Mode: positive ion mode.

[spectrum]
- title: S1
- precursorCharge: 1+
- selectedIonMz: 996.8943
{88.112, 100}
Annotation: Ion formula probably C64H118NO6+. This scan alone may not settle the call. Eluted at 16.8 min. Energy setting: 25.

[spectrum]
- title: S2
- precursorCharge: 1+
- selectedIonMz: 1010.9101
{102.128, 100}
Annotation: Ion formula probably C65H120NO6+. This scan alone may not settle the call. Eluted at 16.8 min. Energy setting: 25.

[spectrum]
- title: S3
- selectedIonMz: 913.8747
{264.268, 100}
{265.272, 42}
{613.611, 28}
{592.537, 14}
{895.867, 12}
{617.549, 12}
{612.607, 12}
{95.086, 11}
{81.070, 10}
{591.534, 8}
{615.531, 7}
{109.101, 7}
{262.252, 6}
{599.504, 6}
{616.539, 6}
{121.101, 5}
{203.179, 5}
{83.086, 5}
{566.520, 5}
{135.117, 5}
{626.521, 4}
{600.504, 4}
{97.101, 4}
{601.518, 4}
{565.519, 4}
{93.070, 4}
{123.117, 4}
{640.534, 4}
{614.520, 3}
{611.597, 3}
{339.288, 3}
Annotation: Precursor loses H2O to 895.867. Fragments with one fitting formula: 121.101 C9H13+, 109.101 C8H13+, 95.086 C7H11+, 83.086 C6H11+, 81.070 C6H9+. Eluted at 16.8 min. Energy setting: 25.

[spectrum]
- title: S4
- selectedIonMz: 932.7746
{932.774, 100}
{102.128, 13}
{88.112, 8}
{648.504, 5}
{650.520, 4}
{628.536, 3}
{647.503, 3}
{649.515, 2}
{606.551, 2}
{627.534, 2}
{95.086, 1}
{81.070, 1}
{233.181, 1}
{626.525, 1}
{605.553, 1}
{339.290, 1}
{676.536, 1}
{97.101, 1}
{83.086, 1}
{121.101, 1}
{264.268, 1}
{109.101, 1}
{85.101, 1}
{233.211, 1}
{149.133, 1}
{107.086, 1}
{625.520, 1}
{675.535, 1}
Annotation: Ion formula C59H104NaO6+; adduct and structure open. The selected precursor is its M+1 isotope peak. The spectrum may be mixed. Eluted at 16.8 min. Energy setting: 25.

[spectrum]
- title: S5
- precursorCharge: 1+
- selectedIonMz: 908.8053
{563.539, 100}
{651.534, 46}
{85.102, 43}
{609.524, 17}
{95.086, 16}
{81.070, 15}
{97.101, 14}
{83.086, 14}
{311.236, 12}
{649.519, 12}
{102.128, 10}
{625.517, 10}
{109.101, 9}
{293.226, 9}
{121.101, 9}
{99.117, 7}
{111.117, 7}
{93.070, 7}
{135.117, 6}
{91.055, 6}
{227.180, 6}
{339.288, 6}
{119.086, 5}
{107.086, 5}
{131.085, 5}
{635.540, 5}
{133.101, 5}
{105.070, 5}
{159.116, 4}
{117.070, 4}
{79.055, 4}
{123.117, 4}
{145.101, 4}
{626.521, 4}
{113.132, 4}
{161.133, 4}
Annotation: Likely formula C59H102O5 ([M+NH4]+, ion C59H106NO5+). Class: Glycerolipids. Eluted at 16.8 min. Energy setting: 25.
Peaks: 79.055 = C6H7+ | 81.070 = C6H9+ | 83.086 = C6H11+ | 85.102 = C6H13+ | 91.055 = C7H7+ | 93.070 = C7H9+ | 95.086 = C7H11+ | 97.101 = C7H13+ | 99.117 = C7H15+ | 105.070 = C8H9+ | 107.086 = C8H11+ | 109.101 = C8H13+ | 111.117 = C8H15+ | 113.132 = C8H17+ | 117.070 = C9H9+ | 119.086 = C9H11+ | 121.101 = C9H13+ | 123.117 = C9H15+ | 131.085 = C10H11+ | 133.101 = C10H13+ | 135.117 = C10H15+ | 145.101 = C11H13+ | 159.116 = C12H15+ | 227.180 = C17H23+ | 293.226 = C22H29+ | 563.539 = C37H71O3+ | 609.524 = C41H69O3+ | 625.517 = C41H69O4+ | 635.540 = C43H71O3+ | 651.534 = C43H71O4+

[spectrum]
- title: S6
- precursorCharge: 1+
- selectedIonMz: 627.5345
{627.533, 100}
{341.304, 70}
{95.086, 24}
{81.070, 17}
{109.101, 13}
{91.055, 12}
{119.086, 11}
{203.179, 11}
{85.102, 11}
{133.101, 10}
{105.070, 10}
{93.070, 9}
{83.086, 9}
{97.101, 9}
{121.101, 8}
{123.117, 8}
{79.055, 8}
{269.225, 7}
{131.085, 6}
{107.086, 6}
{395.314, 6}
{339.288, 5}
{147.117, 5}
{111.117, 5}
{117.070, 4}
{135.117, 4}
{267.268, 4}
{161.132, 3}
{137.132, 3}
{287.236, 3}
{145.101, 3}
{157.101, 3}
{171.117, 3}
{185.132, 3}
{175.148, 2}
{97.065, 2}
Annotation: Ion formula C41H71O4+; adduct and structure open. Class: Glycerolipids. Eluted at 16.8 min. Energy setting: 25.
Peaks: 79.055 = C6H7+ | 81.070 = C6H9+ | 83.086 = C6H11+ | 85.102 = C6H13+ | 91.055 = C7H7+ | 93.070 = C7H9+ | 95.086 = C7H11+ | 97.101 = C7H13+ | 105.070 = C8H9+ | 107.086 = C8H11+ | 109.101 = C8H13+ | 111.117 = C8H15+ | 117.070 = C9H9+ | 119.086 = C9H11+ | 121.101 = C9H13+ | 123.117 = C9H15+ | 131.085 = C10H11+ | 133.101 = C10H13+ | 135.117 = C10H15+ | 137.132 = C10H17+ | 145.101 = C11H13+ | 147.117 = C11H15+ | 157.101 = C12H13+ | 161.132 = C12H17+ | 171.117 = C13H15+ | 185.132 = C14H17+ | 203.179 = C15H23+ | 267.268 = C18H35O+ | 287.236 = C20H31O+ | 627.533 = precursor

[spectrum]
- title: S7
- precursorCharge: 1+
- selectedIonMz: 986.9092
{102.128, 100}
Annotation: Ion formula probably C63H120NO6+. This scan alone may not settle the call. Eluted at 16.8 min. Energy setting: 25.

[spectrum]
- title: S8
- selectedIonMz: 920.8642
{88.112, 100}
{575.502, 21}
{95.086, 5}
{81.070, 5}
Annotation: Ion formula probably C58H114NO6+. Eluted at 16.8 min. Energy setting: 25.
Peaks: 81.070 = C6H9+ | 95.086 = C7H11+

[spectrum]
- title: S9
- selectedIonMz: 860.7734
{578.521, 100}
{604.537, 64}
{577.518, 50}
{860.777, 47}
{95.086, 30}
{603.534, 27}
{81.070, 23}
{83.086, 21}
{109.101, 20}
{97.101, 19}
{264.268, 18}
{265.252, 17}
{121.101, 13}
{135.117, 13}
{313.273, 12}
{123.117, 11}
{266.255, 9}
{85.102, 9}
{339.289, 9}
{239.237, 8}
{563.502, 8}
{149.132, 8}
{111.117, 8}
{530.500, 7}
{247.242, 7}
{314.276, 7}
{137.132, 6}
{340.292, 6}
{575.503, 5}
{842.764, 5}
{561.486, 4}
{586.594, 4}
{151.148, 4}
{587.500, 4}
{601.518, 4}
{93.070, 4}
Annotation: Ion formula probably C55H103O6+. Class: Glycerolipids. The selected precursor is its M+1 isotope peak. Eluted at 16.8 min. Energy setting: 25.

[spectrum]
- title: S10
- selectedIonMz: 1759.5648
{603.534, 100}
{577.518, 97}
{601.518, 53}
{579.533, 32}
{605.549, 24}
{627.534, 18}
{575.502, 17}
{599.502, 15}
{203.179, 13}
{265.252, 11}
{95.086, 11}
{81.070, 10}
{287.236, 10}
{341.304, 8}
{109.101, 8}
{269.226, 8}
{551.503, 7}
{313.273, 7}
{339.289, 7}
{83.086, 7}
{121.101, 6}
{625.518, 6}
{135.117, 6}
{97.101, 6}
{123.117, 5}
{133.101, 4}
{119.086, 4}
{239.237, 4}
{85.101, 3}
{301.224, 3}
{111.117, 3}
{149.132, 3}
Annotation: Ion formula C112H208NO12+; adduct and structure open. This ion alone may not settle the call. Much of the strong signal is not assigned to this ion. Eluted at 16.8 min. Energy setting: 25.

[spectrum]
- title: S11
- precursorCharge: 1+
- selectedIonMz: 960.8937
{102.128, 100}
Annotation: Ion formula probably C61H118NO6+. This scan alone may not settle the call. Eluted at 16.8 min. Energy setting: 25.

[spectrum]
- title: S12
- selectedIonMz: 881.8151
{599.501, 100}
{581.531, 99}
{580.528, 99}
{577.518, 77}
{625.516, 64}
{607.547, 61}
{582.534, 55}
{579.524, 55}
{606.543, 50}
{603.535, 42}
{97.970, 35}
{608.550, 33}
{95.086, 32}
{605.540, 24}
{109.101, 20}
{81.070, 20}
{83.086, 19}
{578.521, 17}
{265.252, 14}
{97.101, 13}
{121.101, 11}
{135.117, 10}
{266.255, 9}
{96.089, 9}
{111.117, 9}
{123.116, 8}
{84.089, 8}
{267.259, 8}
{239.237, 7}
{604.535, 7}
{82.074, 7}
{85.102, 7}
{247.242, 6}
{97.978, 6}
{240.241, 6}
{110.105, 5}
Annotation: Fragments with one fitting formula: 135.117 C10H15+, 123.116 C9H15+, 121.101 C9H13+, 111.117 C8H15+, 109.101 C8H13+, 97.101 C7H13+, 95.086 C7H11+, 85.102 C6H13+, 83.086 C6H11+, 81.070 C6H9+. The spectrum may be mixed. Eluted at 16.9 min. Energy setting: 25.

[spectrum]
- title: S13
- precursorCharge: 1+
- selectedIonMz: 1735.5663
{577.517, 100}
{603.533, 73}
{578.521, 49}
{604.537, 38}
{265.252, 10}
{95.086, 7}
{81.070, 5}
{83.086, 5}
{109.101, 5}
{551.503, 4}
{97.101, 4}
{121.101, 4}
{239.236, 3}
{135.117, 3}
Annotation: Ion formula C110H208NO12+; adduct and structure open. This ion alone may not settle the call. Much of the strong signal is not assigned to this ion. Eluted at 16.9 min. Energy setting: 25.

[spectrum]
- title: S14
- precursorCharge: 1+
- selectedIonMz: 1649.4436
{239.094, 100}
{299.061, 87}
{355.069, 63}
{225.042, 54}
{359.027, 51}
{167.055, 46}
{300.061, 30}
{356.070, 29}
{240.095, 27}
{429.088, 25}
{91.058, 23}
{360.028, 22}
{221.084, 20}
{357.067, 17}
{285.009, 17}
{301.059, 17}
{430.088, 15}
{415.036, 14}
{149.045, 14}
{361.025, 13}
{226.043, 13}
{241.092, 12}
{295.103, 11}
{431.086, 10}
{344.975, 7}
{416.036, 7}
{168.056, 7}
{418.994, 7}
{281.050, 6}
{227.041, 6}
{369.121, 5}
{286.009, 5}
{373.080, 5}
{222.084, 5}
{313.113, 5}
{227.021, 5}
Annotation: Reads as siloxane background ion. Eluted at 16.9 min. Energy setting: 25.

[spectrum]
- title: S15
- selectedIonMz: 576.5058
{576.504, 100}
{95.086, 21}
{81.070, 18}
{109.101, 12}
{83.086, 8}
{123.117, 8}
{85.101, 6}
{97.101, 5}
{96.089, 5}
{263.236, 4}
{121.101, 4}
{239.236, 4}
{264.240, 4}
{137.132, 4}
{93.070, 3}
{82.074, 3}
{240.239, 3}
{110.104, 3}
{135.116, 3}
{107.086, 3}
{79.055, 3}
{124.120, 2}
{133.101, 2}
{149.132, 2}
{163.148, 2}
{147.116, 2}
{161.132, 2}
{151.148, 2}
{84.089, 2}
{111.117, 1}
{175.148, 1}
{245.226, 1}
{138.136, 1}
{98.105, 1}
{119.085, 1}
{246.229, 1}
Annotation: Fragments with one fitting formula: 149.132 C11H17+, 137.132 C10H17+, 135.116 C10H15+, 133.101 C10H13+, 123.117 C9H15+, 121.101 C9H13+, 119.085 C9H11+, 111.117 C8H15+, 109.101 C8H13+, 107.086 C8H11+, 97.101 C7H13+, 95.086 C7H11+, 93.070 C7H9+, 85.101 C6H13+, 83.086 C6H11+, 81.070 C6H9+, 79.055 C6H7+. Eluted at 16.9 min. Energy setting: 25.

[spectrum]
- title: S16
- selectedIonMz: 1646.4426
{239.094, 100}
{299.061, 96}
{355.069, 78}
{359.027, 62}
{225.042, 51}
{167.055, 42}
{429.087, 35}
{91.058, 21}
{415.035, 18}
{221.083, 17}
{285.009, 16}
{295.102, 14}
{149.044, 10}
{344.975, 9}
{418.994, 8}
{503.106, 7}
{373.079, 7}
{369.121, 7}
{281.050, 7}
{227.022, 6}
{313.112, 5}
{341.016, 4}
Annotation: Reads as siloxane background ion. Eluted at 16.9 min. Energy setting: 25.

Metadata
MS platform: Thermo Q Exactive Plus Orbitrap
Method: positive mode, reversed phase C18
Run type: pooled QC
Sample: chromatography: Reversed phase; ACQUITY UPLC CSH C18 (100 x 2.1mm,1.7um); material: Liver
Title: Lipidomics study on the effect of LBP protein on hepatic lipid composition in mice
